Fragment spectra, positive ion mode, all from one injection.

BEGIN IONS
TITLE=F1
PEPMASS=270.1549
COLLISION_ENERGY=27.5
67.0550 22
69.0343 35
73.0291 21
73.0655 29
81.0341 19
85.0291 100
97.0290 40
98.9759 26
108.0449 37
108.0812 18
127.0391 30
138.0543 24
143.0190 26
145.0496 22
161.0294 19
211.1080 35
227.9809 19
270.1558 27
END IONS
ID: Ranked ion formulas (unconfirmed): C10H24NO7+ (score 0.34, explains 45%).

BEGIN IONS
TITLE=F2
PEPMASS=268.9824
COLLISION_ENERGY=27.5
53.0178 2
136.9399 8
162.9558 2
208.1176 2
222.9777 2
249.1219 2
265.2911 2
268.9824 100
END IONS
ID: Mass differences fit CH2O2 to 222.9777, C5H8O4 to 136.9399.

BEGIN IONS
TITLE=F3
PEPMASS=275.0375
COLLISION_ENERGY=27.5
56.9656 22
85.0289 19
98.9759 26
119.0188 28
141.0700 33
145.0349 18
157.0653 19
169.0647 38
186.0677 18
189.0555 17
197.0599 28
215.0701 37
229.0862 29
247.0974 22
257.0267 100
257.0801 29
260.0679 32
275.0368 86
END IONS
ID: Mass differences fit H2O to 257.0267. Fragments with one fitting formula: 141.0700 C11H9+, 85.0289 C4H5O2+.

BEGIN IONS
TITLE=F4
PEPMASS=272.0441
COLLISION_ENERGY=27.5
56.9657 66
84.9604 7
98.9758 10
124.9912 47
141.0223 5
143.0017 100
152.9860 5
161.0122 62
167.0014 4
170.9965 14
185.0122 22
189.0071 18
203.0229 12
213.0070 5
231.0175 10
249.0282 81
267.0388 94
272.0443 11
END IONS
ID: Reads as calcium adduct ion (CaC9H14NO6+). Estimated probability 0.83.

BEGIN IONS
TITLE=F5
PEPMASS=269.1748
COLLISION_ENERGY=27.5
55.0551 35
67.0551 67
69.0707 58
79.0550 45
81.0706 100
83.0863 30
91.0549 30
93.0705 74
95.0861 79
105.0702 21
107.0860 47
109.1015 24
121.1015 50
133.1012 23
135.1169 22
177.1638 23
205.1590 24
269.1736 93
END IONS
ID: Mass differences fit CH2O2 + H2O to 205.1590. Fragments with one fitting formula: 135.1169 C10H15+, 133.1012 C10H13+, 121.1015 C9H13+, 109.1015 C8H13+, 107.0860 C8H11+, 105.0702 C8H9+, 95.0861 C7H11+, 93.0705 C7H9+.

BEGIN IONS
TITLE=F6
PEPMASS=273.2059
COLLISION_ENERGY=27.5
55.0551 62 C4H7+
57.0707 36 C4H9+
67.0552 50 C5H7+
69.0708 72 C5H9+
81.0706 90 C6H9+
83.0861 37 C6H11+
93.0703 48 C7H9+
95.0861 79 C7H11+
98.9758 100
107.0859 43 C8H11+
109.1015 34 C8H13+
116.9866 44
119.0856 47 C9H11+
121.1014 41 C9H13+
145.1011 35 C11H13+
191.1794 32 C14H23+
227.1789 72
273.2080 35 C15H29O4+ (precursor)
END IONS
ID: Ion formula probably C15H29O4+. Estimated probability 0.83.

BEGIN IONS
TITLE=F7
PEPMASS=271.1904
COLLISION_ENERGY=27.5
55.0552 33 C4H7+
67.0551 39 C5H7+
69.0707 33 C5H9+
79.0549 33 C6H7+
81.0706 55 C6H9+
91.0548 32 C7H7+
93.0704 55 C7H9+
95.0861 46 C7H11+
107.0861 32 C8H11+
119.0858 34 C9H11+
133.1012 58 C10H13+
189.1638 43 C14H21+
211.0990 33
226.1228 74
228.1254 45
235.1694 51 C15H23O2+
243.1497 38
271.1898 100 C15H27O4+ (precursor)
END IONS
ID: The ion is C15H27O4+. Estimated probability 0.99.

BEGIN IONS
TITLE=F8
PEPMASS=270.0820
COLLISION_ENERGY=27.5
59.0501 17 C3H7O+
73.0655 10 C4H9O+
75.0446 10 C3H7O2+
85.0289 11 C4H5O2+
87.0447 32 C4H7O2+
98.9758 18
103.0394 16 C4H7O3+
105.0702 10
107.0493 12 C7H7O+
108.0446 20
120.0807 10
131.0338 13 C5H7O4+
161.0446 33 C6H9O5+
206.1179 11
217.0343 100 C8H9O7+
224.1284 25
235.0448 20 C8H11O8+
252.1230 15
END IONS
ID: Ion formula probably C8H16NO9+. Estimated probability 0.81.

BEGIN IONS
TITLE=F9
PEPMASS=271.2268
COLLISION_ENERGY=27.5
55.0551 26 C4H7+
67.0550 80 C5H7+
69.0707 33 C5H9+
79.0549 48 C6H7+
81.0706 90 C6H9+
91.0547 35 C7H7+
93.0704 53 C7H9+
95.0861 100 C7H11+
105.0702 36 C8H9+
107.0859 40 C8H11+
109.1016 49 C8H13+
119.0858 31 C9H11+
121.1014 47 C9H13+
133.1012 26 C10H13+
135.1170 44 C10H15+
147.1170 23 C11H15+
149.1328 24 C11H17+
253.2163 22 C16H29O2+
END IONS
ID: C16H31O3+; most likely C16H30O3 as [M+H]+. No structure assigned. Estimated probability 0.83.

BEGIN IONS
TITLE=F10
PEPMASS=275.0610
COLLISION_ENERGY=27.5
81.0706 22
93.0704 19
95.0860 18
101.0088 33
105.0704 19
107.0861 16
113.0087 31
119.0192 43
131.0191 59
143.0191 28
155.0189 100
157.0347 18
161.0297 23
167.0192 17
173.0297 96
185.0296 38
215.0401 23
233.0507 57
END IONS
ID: Mass differences fit C2H2O to 233.0507, C2H4O2 to 215.0401, C5H8O4 to 143.0191, C6H10O5 to 113.0087.

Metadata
Organism listed for the study: Ilex latifolia
Instrument: Q Exactive
Project: Reference metabolome of Ilex latifolia, several tissues, redundant spectra removed
